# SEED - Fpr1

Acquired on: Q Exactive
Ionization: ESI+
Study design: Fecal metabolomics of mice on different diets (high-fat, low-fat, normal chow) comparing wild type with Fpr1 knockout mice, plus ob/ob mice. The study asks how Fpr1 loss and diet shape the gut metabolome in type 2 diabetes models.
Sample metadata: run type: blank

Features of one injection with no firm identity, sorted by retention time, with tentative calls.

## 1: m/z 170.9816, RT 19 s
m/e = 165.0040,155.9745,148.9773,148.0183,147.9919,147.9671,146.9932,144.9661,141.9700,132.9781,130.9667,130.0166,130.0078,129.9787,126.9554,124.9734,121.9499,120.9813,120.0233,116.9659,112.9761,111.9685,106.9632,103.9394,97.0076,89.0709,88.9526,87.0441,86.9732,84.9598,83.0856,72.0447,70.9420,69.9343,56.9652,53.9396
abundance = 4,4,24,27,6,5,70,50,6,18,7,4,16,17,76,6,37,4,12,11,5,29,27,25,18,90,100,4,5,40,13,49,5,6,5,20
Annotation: Likely inorganic or metal-containing ion.

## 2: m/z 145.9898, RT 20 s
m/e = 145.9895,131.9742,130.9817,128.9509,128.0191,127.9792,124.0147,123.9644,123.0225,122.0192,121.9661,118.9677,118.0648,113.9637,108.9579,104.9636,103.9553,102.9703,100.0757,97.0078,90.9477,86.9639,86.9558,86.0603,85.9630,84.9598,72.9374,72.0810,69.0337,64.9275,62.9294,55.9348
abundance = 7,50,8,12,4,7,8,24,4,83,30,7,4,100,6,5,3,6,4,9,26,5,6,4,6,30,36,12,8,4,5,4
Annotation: Likely inorganic or metal-containing ion.

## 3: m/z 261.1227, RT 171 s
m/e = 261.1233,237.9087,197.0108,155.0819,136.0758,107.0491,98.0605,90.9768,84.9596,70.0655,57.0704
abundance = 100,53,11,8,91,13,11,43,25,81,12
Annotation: [M+H]+ of C14H16N2O3; probably cyclo(tyrosyl-prolyl), O=C1NC(Cc2ccc(O)cc2)C(=O)N2CCCC12 or a near isomer.
Peak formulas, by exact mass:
- m/z 57.0704 C4H9+
- m/z 70.0655 C4H8N+
- m/z 98.0605 C5H8NO+
- m/z 107.0491 C7H7O+
- m/z 136.0758 C8H10NO+
- m/z 155.0819 C7H11N2O2+
- m/z 261.1233 precursor
Chance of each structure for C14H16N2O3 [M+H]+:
- cyclo(tyrosyl-prolyl), O=C1NC(Cc2ccc(O)cc2)C(=O)N2CCCC12, p=90%
- other, p=10%

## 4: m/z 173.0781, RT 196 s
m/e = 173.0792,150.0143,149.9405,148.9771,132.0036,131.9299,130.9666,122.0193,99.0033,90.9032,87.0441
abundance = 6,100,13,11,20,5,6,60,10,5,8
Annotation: Ion formula probably C6H14NaO4+. The call may need more than this one scan. Some main peaks are unassigned, so the spectrum may be mixed.

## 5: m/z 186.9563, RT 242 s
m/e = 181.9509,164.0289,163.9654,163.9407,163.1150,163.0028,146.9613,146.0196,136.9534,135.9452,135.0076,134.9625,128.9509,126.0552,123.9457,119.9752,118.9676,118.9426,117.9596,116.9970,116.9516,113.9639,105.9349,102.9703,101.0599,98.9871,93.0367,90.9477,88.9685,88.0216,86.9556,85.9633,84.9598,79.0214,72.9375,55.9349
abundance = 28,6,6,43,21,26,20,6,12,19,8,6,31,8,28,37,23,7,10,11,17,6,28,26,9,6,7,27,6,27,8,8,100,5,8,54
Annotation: Likely inorganic or metal-containing ion.

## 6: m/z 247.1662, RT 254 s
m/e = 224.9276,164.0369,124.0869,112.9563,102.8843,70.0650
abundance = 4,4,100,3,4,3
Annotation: Possibly a dimer of the ion at 124.0869.

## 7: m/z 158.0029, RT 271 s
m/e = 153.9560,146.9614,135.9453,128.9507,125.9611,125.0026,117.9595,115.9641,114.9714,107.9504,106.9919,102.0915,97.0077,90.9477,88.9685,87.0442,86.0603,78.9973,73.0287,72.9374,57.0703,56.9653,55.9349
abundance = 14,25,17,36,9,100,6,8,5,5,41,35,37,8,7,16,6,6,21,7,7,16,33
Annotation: No annotation.

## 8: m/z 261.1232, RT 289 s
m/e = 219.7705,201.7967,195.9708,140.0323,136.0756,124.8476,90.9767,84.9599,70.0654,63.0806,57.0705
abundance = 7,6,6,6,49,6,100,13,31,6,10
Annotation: Unassigned.

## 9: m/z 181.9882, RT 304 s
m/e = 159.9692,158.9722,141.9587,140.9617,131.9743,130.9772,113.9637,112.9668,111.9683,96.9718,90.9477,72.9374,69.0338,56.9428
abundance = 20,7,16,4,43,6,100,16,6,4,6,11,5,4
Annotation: Likely inorganic or metal-containing ion.

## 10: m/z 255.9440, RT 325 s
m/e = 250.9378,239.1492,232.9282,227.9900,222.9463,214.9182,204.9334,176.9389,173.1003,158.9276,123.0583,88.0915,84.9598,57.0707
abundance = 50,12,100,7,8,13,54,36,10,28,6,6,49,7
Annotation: Likely inorganic or metal-containing ion.

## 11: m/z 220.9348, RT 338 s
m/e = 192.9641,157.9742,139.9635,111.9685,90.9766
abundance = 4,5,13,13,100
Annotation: Likely inorganic or metal-containing ion.

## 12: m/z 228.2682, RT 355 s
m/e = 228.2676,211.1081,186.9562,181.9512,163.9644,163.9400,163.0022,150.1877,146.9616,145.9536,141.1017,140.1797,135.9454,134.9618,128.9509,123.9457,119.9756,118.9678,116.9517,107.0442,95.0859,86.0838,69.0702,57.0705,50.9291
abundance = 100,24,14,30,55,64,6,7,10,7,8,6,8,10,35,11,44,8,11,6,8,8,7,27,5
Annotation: Ion formula probably C15H34N+. The call may need more than this one scan. Some main peaks are unassigned, so the spectrum may be mixed.

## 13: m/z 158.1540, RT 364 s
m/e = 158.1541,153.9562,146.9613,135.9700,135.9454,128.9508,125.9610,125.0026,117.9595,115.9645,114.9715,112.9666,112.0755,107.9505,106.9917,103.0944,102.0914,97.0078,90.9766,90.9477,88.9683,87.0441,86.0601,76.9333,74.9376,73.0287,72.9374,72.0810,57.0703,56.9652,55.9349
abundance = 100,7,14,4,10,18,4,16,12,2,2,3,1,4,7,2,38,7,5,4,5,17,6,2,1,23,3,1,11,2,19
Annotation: C9H20NO+; most likely C9H19NO as [M+H]+. No structure assigned.

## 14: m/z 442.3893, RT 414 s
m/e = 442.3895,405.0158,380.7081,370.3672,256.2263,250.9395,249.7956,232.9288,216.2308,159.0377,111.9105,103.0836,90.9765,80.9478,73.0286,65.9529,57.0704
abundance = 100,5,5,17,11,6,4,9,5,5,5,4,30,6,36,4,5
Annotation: Ion formula C26H52NO4+; adduct and structure open. A better scan would help confirm this.

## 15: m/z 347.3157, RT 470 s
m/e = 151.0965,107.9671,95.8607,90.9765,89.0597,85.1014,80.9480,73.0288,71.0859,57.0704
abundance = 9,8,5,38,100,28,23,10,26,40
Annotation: Tentatively 2-[2-(2-tetradecoxyethoxy)ethoxy]ethanol, CCCCCCCCCCCCCCOCCOCCOCCO or a related isomer (C20H42O4, [M+H]+). Class: Organooxygen compounds.
Peak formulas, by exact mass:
- m/z 57.0704 C4H9+
- m/z 71.0859 C5H11+
- m/z 73.0288 C3H5O2+
- m/z 85.1014 C6H13+
- m/z 151.0965 C6H15O4+
Chance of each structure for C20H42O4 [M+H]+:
- 2-[2-(2-tetradecoxyethoxy)ethoxy]ethanol, CCCCCCCCCCCCCCOCCOCCOCCO, p=67%
- other, p=33%

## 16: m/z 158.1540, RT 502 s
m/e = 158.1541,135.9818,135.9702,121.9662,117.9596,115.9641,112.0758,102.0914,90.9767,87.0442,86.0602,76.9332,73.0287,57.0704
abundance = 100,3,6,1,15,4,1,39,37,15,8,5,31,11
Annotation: Ion formula probably C9H20NO+.

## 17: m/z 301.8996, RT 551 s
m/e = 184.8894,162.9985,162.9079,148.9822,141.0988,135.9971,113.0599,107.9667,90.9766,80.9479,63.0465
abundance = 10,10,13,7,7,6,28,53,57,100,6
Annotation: Likely inorganic or metal-containing ion.
